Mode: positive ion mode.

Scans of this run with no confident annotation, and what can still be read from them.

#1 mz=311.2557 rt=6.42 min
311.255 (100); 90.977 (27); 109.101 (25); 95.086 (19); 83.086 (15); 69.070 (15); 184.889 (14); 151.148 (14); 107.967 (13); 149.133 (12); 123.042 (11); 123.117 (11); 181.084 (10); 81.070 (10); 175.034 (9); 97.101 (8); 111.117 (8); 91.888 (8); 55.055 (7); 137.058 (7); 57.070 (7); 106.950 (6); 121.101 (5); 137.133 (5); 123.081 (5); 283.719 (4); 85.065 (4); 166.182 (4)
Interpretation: Likely formula C17H36O3 ([M+Na]+, ion C17H36NaO3+). Class: Organooxygen compounds. This ion alone may not settle the call.
Peaks: 311.255 C17H36NaO3+ (precursor) | 151.148 C11H19+ | 149.133 C11H17+ | 137.133 C10H17+ | 123.117 C9H15+ | 121.101 C9H13+ | 111.117 C8H15+ | 109.101 C8H13+ | 97.101 C7H13+ | 95.086 C7H11+ | 85.065 C5H9O+ | 83.086 C6H11+ | 81.070 C6H9+ | 69.070 C5H9+ | 57.070 C4H9+ | 55.055 C4H7+

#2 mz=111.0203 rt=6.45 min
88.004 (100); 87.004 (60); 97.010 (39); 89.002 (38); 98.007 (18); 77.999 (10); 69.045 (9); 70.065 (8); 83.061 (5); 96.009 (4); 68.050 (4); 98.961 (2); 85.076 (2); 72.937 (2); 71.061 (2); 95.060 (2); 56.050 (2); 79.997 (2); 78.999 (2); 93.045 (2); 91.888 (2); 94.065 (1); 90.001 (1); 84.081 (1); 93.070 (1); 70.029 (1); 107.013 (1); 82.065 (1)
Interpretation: Formula: undetermined. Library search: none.

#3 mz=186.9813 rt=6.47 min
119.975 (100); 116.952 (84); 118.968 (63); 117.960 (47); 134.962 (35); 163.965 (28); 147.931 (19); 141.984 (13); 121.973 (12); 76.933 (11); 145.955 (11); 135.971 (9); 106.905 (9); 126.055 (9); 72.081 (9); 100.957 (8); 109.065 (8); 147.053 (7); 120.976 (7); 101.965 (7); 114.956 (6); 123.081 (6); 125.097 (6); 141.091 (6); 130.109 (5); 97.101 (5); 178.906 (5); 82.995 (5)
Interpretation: Reads as inorganic or metal-containing ion.

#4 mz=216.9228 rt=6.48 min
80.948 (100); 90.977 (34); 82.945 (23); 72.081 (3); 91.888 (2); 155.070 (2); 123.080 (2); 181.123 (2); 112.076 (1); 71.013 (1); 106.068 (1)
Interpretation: Likely salt cluster ion: C2O2ClF3Na3+.

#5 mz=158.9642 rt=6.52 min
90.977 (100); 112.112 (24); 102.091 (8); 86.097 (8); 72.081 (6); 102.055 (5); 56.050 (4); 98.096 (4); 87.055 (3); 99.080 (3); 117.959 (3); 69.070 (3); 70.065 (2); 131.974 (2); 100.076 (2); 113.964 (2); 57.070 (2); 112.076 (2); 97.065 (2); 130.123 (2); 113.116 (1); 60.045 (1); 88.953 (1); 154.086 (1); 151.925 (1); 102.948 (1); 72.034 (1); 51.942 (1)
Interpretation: Formula: undetermined. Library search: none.

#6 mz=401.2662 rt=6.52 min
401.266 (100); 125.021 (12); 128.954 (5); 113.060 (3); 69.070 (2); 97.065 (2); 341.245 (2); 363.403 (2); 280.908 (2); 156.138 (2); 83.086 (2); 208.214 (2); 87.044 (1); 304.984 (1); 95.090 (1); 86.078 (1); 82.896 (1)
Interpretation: Best ion formula, uncertain: C23H38NaO4+.
Peaks: 401.266 C23H38NaO4+ (precursor) | 341.245 C21H34NaO2+ | 125.021 C4H6NaO3+ | 113.060 C6H9O2+ | 97.065 C6H9O+ | 87.044 C4H7O2+ | 83.086 C6H11+ | 69.070 C5H9+
Candidates for C23H38O4 [M+Na]+, with the chance of each: 7% 4-hydroxy-6-(3-methyl-2-oxoheptadecyl)pyran-2-one, CCCCCCCCCCCCCCC(C)C(=O)Cc1cc(O)cc(=O)o1 | 6% 2-(Heptadecyl)-3,6-dihydroxy-1,4-benzoquinone, CCCCCCCCCCCCCCCCCC1=C(O)C(=O)C=C(O)C1=O | 4% 2,5-dimethoxy-3-pentadecylcyclohexa-2,5-diene-1,4-dione, CCCCCCCCCCCCCCCC1=C(OC)C(=O)C=C(OC)C1=O | 83% none of these

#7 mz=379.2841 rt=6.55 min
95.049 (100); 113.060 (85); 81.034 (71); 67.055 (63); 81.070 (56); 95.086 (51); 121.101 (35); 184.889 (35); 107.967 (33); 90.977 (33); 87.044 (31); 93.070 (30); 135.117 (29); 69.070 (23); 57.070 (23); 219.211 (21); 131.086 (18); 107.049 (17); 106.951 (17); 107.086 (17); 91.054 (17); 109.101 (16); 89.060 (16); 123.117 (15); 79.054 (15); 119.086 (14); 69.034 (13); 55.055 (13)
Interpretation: Best ion formula, uncertain: C23H39O4+.
Peaks: 219.211 C16H27+ | 135.117 C10H15+ | 131.086 C10H11+ | 123.117 C9H15+ | 121.101 C9H13+ | 119.086 C9H11+ | 113.060 C6H9O2+ | 109.101 C8H13+ | 107.086 C8H11+ | 107.049 C7H7O+ | 95.086 C7H11+ | 95.049 C6H7O+ | 93.070 C7H9+ | 91.054 C7H7+ | 87.044 C4H7O2+ | 81.070 C6H9+ | 81.034 C5H5O+ | 79.054 C6H7+ | 69.070 C5H9+ | 69.034 C4H5O+ | 67.055 C5H7+ | 57.070 C4H9+ | 55.055 C4H7+
Candidates for C23H38O4 [M+H]+, with the chance of each: 19% Persenone A, CCCCCC=CCC=CCCCCCC=CC(=O)CC(O)COC(C)=O | 81% none of these

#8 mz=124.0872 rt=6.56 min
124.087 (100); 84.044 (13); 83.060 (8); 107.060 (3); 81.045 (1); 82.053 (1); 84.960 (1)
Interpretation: Best ion formula, uncertain: C6H10N3+.

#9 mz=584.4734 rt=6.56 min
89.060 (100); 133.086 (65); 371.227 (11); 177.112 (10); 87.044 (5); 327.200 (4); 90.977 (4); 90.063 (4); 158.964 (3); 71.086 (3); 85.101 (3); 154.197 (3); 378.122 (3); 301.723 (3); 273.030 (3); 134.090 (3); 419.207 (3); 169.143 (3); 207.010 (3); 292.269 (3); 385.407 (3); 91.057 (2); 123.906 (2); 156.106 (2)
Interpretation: Tentatively CCCCCCCCCCCCCCOCCOCCOCCOCCOCCOCCOCCOCCO or a related isomer (C30H62O9, [M+NH4]+).
Peaks: 371.227 C16H35O9+ | 177.112 C8H17O4+ | 133.086 C6H13O3+ | 89.060 C4H9O2+ | 87.044 C4H7O2+
Candidates for C30H62O9 [M+NH4]+, with the chance of each: 58% CCCCCCCCCCCCCCOCCOCCOCCOCCOCCOCCOCCOCCO | 42% none of these

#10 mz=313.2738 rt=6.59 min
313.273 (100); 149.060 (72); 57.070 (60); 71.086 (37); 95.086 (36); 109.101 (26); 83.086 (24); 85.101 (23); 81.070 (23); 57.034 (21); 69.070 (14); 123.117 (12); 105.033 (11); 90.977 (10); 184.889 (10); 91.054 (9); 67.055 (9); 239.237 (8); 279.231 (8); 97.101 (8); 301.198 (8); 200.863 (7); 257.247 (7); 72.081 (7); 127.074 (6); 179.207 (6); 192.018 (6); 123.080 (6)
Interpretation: Composition C19H37O3+; not identified further.
Peaks: 313.273 C19H37O3+ (precursor) | 257.247 C16H33O2+ | 239.237 C16H31O+ | 123.117 C9H15+ | 123.080 C8H11O+ | 109.101 C8H13+ | 97.101 C7H13+ | 95.086 C7H11+ | 91.054 C7H7+ | 85.101 C6H13+ | 83.086 C6H11+ | 81.070 C6H9+ | 71.086 C5H11+ | 69.070 C5H9+ | 67.055 C5H7+ | 57.070 C4H9+ | 57.034 C3H5O+

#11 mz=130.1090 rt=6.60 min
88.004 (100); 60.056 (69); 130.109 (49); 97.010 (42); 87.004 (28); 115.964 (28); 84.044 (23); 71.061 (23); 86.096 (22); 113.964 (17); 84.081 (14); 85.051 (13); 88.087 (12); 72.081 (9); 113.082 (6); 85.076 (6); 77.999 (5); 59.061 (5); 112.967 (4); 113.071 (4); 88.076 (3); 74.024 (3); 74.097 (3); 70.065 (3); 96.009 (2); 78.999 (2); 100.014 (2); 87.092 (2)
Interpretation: Best ion formula, uncertain: C4H12N5+. Much of the strong signal is not assigned to this ion.

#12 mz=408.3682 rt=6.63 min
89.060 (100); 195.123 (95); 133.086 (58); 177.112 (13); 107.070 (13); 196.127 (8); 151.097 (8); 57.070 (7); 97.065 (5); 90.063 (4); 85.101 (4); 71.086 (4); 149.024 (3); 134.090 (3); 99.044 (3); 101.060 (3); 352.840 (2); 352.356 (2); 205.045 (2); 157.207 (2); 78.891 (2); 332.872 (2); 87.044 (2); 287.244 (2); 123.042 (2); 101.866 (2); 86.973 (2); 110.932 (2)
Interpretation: Tentatively 2-[2-[2-(2-tetradecoxyethoxy)ethoxy]ethoxy]ethanol, CCCCCCCCCCCCCCOCCOCCOCCOCCO or a related isomer (C22H46O5, [M+NH4]+). Class: Organooxygen compounds.
Peaks: 195.123 C8H19O5+ | 151.097 C6H15O4+ | 107.070 C4H11O3+ | 97.065 C6H9O+ | 85.101 C6H13+ | 57.070 C4H9+
Candidates for C22H46O5 [M+NH4]+, with the chance of each: 63% 2-[2-[2-(2-tetradecoxyethoxy)ethoxy]ethoxy]ethanol, CCCCCCCCCCCCCCOCCOCCOCCOCCO | 37% none of these

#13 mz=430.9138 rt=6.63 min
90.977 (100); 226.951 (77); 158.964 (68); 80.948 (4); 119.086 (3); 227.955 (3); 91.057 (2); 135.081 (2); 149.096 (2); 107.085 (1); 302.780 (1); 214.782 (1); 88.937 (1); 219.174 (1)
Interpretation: Likely salt cluster ion: C6H6O12Na7+.

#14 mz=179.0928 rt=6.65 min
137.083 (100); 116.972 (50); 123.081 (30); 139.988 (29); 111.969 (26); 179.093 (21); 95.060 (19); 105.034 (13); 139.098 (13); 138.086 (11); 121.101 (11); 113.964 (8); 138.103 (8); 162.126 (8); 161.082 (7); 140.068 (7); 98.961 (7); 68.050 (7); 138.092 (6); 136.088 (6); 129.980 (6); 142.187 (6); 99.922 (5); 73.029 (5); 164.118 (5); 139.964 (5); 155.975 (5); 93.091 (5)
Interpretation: Best ion formula, uncertain: C8H11N4O+.

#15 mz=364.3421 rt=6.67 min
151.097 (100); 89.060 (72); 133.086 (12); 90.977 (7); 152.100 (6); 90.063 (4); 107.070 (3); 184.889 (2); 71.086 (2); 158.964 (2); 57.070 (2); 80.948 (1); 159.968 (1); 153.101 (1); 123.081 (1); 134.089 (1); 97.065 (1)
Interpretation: Tentatively 2-[2-(2-tetradecoxyethoxy)ethoxy]ethanol, CCCCCCCCCCCCCCOCCOCCOCCO or a related isomer (C20H42O4, [M+NH4]+).
Peaks: 151.097 C6H15O4+
Candidates for C20H42O4 [M+NH4]+, with the chance of each: 52% 2-[2-(2-tetradecoxyethoxy)ethoxy]ethanol, CCCCCCCCCCCCCCOCCOCCOCCO | 5% 2-[2-(2-tetradecan-2-yloxyethoxy)ethoxy]ethanol, CCCCCCCCCCCCC(C)OCCOCCOCCO | 43% none of these

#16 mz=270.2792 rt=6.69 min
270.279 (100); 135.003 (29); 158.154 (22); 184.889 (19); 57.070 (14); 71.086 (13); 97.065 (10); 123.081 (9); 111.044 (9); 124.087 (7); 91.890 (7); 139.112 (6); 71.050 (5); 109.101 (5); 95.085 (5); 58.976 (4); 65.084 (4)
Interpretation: Likely formula C17H35NO ([M+H]+, ion C17H36NO+).

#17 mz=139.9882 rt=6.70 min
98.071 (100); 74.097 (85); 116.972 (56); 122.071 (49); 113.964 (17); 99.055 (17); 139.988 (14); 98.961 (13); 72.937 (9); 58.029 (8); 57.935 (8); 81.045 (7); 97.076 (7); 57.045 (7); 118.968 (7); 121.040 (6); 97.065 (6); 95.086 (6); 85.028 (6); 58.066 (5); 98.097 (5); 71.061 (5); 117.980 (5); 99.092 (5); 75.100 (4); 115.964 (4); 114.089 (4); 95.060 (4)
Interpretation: Formula: undetermined. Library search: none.

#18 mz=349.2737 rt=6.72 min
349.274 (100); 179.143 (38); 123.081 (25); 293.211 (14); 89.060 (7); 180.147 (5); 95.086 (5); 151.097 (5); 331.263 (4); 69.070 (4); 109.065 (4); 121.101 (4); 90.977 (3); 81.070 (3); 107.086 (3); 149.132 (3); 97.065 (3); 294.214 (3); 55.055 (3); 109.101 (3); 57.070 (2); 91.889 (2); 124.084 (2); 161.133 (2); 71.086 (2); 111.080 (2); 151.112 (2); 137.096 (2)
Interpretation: Composition C22H37O3+; not identified further. This scan alone may not settle the call.
Peaks: 349.274 C22H37O3+ (precursor) | 331.263 C22H35O2+ | 293.211 C18H29O3+ | 179.143 C12H19O+ | 161.133 C12H17+ | 151.112 C10H15O+ | 149.132 C11H17+ | 137.096 C9H13O+ | 123.081 C8H11O+ | 121.101 C9H13+ | 111.080 C7H11O+ | 109.101 C8H13+ | 109.065 C7H9O+ | 107.086 C8H11+ | 97.065 C6H9O+ | 95.086 C7H11+ | 81.070 C6H9+ | 71.086 C5H11+ | 69.070 C5H9+ | 57.070 C4H9+ | 55.055 C4H7+

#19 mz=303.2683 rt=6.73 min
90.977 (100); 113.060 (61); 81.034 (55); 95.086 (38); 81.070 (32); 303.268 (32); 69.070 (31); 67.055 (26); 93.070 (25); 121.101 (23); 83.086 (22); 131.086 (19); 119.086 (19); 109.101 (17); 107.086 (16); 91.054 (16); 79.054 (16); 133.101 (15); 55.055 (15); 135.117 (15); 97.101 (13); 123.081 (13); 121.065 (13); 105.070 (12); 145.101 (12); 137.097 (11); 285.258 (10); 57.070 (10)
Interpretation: Composition C21H35O+; not identified further.
Peaks: 303.268 C21H35O+ (precursor) | 285.258 C21H33+ | 145.101 C11H13+ | 137.097 C9H13O+ | 135.117 C10H15+ | 133.101 C10H13+ | 131.086 C10H11+ | 123.081 C8H11O+ | 121.101 C9H13+ | 121.065 C8H9O+ | 119.086 C9H11+ | 109.101 C8H13+ | 107.086 C8H11+ | 105.070 C8H9+ | 97.101 C7H13+ | 95.086 C7H11+ | 93.070 C7H9+ | 91.054 C7H7+ | 83.086 C6H11+ | 81.070 C6H9+ | 81.034 C5H5O+ | 79.054 C6H7+ | 69.070 C5H9+ | 67.055 C5H7+ | 57.070 C4H9+ | 55.055 C4H7+
